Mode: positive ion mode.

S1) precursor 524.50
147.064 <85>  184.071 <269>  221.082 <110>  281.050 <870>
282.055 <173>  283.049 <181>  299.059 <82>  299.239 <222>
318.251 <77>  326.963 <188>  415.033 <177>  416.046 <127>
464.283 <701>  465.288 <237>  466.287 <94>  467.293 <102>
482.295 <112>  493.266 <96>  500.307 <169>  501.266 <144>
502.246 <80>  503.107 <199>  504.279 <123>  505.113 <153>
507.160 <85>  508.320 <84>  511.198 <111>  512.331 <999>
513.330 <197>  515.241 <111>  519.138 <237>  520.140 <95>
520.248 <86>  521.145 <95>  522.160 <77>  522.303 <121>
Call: Likely siloxane background ion. A better scan would help confirm this. Estimated probability 0.93. tR 772 s.

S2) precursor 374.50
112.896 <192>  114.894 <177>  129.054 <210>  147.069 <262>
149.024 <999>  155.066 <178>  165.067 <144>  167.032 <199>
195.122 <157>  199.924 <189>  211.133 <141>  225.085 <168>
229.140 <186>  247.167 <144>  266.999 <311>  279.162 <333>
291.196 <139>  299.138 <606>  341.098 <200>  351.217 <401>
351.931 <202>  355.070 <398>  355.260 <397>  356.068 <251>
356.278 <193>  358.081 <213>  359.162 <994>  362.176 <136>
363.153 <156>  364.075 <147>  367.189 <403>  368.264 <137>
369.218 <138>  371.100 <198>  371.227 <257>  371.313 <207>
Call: Likely siloxane background ion. A better scan would help confirm this. Estimated probability 0.93. tR 768 s.

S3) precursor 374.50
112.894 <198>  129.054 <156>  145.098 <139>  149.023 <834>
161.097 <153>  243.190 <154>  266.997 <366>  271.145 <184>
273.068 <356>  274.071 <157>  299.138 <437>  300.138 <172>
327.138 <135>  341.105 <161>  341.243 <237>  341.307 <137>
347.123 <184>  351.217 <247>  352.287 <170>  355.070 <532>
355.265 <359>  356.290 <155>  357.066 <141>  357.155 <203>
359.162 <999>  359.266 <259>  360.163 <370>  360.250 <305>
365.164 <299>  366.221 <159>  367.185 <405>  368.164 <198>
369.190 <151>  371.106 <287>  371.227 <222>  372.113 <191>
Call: Likely siloxane background ion. A better scan would help confirm this. Estimated probability 0.93. tR 772 s.

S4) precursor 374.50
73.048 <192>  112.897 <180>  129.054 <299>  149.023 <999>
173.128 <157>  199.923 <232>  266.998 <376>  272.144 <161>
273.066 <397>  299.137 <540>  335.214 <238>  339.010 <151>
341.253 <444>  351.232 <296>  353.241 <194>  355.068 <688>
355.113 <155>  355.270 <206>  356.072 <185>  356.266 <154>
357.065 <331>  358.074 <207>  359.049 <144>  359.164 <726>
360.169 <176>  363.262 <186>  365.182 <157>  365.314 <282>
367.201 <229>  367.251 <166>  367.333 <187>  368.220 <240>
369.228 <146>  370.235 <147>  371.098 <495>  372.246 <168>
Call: Likely siloxane background ion. A better scan would help confirm this. Estimated probability 0.93. tR 771 s.

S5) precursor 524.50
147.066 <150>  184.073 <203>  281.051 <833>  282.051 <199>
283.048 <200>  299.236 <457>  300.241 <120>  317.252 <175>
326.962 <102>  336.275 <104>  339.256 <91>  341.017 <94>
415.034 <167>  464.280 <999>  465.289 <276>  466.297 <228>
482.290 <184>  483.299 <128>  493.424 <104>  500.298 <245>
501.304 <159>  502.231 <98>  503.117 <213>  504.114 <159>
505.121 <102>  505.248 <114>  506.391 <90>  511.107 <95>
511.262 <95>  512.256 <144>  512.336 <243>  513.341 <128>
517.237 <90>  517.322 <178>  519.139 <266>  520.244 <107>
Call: Likely siloxane background ion. A better scan would help confirm this. Estimated probability 0.93. tR 770 s.

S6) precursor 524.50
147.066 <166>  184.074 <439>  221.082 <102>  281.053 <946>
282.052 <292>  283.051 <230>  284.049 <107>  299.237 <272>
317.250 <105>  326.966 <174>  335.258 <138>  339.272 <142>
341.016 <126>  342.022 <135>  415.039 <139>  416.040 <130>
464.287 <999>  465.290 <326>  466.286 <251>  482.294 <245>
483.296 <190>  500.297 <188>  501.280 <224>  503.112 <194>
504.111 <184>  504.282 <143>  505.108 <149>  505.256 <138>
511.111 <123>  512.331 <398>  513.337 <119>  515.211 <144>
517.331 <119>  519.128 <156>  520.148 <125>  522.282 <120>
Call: Likely siloxane background ion. A better scan would help confirm this. Estimated probability 0.93. tR 770 s.

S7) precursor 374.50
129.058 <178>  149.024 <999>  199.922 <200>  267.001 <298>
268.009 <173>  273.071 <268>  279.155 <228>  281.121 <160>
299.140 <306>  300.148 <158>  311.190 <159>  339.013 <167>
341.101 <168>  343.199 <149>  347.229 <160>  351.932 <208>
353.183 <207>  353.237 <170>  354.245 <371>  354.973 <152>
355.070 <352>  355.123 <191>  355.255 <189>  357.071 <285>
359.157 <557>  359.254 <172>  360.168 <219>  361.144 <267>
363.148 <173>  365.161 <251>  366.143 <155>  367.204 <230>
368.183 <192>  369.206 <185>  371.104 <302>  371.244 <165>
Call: Likely siloxane background ion. A better scan would help confirm this. Estimated probability 0.93. tR 770 s.

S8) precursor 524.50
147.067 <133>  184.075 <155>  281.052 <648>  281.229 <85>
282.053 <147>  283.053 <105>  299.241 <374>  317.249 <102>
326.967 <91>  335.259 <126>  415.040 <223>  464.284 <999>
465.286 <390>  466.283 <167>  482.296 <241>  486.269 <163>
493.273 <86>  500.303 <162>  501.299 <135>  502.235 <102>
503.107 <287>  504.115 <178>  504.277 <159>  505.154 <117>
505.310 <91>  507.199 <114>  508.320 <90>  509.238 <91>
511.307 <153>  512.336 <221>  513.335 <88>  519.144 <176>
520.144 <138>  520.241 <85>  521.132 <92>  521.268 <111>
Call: Likely siloxane background ion. A better scan would help confirm this. Estimated probability 0.93. tR 769 s.

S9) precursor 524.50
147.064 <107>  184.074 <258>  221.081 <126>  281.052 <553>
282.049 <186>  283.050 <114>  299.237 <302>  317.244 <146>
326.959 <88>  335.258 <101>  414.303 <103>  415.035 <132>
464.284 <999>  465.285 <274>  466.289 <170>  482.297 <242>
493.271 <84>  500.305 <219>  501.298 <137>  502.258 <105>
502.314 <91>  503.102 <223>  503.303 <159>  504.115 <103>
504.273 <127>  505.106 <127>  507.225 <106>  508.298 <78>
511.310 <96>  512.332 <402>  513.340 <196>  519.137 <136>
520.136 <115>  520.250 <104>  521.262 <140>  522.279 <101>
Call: Likely siloxane background ion. A better scan would help confirm this. Estimated probability 0.93. tR 768 s.

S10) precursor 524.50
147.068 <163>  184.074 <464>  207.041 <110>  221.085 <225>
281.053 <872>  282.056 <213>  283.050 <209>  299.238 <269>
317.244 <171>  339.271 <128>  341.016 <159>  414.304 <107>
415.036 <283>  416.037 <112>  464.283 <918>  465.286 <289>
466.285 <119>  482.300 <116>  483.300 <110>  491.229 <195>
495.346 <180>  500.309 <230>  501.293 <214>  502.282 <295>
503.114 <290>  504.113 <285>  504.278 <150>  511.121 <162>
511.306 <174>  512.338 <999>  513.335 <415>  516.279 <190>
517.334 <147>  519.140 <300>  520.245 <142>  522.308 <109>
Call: Likely siloxane background ion. A better scan would help confirm this. Estimated probability 0.93. tR 772 s.

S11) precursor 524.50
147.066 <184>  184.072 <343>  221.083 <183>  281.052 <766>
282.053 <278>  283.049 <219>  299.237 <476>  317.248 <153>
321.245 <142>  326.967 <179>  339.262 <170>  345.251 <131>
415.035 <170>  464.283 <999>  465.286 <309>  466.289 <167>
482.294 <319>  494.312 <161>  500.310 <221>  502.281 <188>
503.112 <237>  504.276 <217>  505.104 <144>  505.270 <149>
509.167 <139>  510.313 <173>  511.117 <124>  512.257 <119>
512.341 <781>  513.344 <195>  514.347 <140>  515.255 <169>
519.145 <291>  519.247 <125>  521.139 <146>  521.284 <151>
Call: Likely siloxane background ion. A better scan would help confirm this. Estimated probability 0.93. tR 771 s.

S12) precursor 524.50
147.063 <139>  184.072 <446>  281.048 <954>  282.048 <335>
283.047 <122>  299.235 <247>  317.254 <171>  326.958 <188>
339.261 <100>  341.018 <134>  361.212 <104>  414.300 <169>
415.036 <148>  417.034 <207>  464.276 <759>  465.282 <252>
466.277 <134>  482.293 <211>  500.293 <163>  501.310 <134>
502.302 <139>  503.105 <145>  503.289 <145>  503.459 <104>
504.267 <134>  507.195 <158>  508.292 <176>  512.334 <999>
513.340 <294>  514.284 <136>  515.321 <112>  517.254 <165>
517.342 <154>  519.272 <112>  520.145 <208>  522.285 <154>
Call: Likely siloxane background ion. A better scan would help confirm this. Estimated probability 0.93. tR 773 s.

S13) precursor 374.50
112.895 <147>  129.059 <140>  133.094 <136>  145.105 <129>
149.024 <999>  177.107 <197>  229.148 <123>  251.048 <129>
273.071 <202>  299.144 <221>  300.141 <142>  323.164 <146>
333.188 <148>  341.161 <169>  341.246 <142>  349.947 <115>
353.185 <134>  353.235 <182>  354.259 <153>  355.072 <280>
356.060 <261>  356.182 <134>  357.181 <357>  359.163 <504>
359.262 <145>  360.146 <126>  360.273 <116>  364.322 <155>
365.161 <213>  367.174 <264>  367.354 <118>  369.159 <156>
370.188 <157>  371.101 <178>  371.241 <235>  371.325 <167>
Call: Likely siloxane background ion. A better scan would help confirm this. Estimated probability 0.93. tR 774 s.

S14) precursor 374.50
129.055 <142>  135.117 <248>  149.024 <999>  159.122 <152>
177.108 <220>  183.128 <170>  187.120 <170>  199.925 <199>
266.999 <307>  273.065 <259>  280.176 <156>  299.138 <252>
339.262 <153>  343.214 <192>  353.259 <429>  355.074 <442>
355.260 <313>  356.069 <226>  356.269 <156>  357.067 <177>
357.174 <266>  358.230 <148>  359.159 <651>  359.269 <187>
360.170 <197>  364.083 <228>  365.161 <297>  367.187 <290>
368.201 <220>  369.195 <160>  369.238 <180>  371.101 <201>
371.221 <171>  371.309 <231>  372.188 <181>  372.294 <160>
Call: Likely siloxane background ion. A better scan would help confirm this. Estimated probability 0.93. tR 772 s.

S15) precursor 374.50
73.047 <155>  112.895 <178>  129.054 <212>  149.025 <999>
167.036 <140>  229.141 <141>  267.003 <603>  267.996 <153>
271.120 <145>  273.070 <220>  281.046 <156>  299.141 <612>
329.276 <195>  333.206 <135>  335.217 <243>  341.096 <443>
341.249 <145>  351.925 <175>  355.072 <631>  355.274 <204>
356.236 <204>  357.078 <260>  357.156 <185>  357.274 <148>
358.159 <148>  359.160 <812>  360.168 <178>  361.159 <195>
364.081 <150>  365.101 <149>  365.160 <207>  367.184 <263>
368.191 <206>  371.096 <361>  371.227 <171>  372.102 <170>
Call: Likely siloxane background ion. A better scan would help confirm this. Estimated probability 0.93. tR 770 s.

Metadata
Species: Homo sapiens
Mass spectrometer: TripleTOF 5600+
Method: SWATH positive mode
Clinical group: NASH with hepatocellular carcinoma
Material: serum
Data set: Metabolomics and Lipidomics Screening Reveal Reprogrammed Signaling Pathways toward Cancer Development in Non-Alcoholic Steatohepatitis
